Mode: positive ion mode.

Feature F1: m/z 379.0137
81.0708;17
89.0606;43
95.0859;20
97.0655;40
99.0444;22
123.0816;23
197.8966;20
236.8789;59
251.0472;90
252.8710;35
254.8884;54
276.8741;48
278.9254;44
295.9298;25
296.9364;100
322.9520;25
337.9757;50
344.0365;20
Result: Reads as inorganic or metal-containing ion. This scan alone may not settle the call. Confidence 0.78. Retention time: 29.0 min. CE 30.

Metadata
Source given for the study: Reticulitermes speratus
Instrument: Q Exactive
This injection: tissue: King food; isolate: KF_MT552; organism: Reticulitermes speratus
Repository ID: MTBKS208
